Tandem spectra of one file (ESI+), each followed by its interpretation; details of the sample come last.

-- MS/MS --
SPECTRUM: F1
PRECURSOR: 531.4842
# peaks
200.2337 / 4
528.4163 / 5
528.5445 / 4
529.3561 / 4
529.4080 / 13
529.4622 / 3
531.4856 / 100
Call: Ion formula probably C32H64N2NaO2+. Another ion of the same compound would help confirm this. tR 11.2 min.

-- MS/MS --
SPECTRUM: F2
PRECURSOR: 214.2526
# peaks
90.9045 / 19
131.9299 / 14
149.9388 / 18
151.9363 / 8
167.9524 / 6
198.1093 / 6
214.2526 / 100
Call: Reads as inorganic or metal-containing ion. (p = 0.80). tR 6.4 min.

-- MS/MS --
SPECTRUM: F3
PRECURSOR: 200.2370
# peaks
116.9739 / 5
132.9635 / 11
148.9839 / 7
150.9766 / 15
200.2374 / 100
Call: Ion formula C13H30N+; adduct and structure open. tR 8.5 min.

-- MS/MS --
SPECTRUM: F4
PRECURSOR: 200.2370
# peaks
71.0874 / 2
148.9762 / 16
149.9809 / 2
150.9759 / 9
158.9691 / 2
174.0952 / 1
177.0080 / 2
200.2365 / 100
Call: Ion formula probably C13H30N+. tR 11.7 min.

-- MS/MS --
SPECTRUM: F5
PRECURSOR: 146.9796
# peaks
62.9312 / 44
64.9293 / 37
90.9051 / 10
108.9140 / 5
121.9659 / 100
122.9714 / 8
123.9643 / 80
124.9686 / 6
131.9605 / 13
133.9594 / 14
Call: Reads as inorganic or metal-containing ion. (p = 0.80). tR 7.9 min.

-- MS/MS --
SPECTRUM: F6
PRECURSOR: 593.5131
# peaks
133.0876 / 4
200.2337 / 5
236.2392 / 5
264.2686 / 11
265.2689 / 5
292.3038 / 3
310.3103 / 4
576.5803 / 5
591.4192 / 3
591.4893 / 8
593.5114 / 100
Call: Ion formula probably C37H69O5+. A better scan would help confirm this. tR 10.5 min.

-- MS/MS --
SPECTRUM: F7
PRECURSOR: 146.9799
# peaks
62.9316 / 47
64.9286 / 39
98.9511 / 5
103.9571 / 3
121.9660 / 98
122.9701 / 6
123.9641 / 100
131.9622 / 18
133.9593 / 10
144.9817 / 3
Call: Reads as inorganic or metal-containing ion. (p = 0.80). tR 8.4 min.

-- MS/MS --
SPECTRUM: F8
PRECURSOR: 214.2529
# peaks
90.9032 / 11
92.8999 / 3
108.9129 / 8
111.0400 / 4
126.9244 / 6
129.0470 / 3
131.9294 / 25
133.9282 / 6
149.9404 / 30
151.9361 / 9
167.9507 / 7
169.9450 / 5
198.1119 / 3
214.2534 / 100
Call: Reads as inorganic or metal-containing ion. (p = 0.80). tR 8.0 min.

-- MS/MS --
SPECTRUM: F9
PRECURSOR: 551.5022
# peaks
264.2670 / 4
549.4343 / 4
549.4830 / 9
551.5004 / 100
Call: Ion formula probably C35H67O4+. A better scan would help confirm this. tR 10.9 min.

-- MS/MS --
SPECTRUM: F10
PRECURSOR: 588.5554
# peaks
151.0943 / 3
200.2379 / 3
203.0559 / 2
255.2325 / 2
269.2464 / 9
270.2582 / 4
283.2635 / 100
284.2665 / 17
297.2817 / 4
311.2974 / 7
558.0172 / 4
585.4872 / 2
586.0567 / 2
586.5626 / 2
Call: Ranked ion formulas (unconfirmed): C35H74NO5+ (score 0.61, explains 44%). The first would be C35H70O5 as [M+NH4]+. Under C35H74NO5+: fragment formulas: 283.2635 C18H35O2+, 269.2464 C17H33O2+. tR 10.9 min.

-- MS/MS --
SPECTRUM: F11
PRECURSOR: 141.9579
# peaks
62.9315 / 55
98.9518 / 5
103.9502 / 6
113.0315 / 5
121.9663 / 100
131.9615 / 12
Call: Reads as inorganic or metal-containing ion. (p = 0.80). tR 7.6 min.

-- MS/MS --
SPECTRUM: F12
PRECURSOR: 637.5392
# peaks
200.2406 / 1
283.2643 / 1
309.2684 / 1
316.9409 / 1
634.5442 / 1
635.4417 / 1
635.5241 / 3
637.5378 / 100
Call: Ion formula probably C39H73O6+. tR 10.5 min.

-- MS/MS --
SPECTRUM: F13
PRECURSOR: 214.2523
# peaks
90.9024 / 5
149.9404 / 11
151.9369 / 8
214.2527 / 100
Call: Ion formula probably C14H32N+. tR 4.2 min.

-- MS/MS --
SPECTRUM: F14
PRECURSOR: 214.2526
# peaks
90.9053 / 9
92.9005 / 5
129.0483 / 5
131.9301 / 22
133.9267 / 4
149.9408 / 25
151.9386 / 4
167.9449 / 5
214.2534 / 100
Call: Reads as inorganic or metal-containing ion. (p = 0.80). tR 7.0 min.

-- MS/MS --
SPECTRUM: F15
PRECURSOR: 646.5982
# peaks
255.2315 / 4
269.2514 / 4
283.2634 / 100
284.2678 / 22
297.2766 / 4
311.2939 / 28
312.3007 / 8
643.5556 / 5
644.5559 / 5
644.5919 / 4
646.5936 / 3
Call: Ranked ion formulas (unconfirmed): C38H80NO6+ (score 0.42, explains 57%). tR 11.5 min.

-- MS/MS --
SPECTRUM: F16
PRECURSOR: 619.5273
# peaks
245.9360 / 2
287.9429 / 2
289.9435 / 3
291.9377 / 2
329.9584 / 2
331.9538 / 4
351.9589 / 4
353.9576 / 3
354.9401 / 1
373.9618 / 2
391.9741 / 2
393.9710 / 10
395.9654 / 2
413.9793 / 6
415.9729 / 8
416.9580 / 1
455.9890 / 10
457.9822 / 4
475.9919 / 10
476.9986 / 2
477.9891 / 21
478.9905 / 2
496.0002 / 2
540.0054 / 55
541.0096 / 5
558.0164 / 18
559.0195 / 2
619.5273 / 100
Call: Ion formula C39H71O5+; adduct and structure open. Some main peaks are unassigned, so the spectrum may be mixed. tR 11.1 min.

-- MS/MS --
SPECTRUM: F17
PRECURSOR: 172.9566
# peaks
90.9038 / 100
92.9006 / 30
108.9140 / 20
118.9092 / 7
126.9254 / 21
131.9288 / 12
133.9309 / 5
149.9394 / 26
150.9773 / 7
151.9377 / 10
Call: Reads as inorganic or metal-containing ion. (p = 0.80). tR 7.8 min.

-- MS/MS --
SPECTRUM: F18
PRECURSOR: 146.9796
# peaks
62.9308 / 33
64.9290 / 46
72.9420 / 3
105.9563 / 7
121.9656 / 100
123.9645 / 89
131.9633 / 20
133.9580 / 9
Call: Reads as inorganic or metal-containing ion. (p = 0.80). tR 7.4 min.

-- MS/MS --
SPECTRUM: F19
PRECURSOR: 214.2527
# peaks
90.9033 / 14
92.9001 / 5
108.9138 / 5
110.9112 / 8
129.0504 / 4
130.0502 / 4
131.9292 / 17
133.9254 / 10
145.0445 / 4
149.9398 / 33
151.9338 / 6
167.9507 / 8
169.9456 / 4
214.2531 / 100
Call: Reads as inorganic or metal-containing ion. (p = 0.80). tR 8.5 min.

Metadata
Acquired on: maXis
Study design: Untargeted LC-MS/MS metabolomics of non-fermented liquid foods and beverages such as sauces, juices, milks and sodas, from the Global FoodOmics project. Samples are ethanol extracts of diverse food items, with blanks and a standard mix as controls.
Sample: run type: blank; method: C18 RP-UHPLC, positive mode, maXis Impact
Dataset: GFOP - Food - Plate8 normalLQ
Accession: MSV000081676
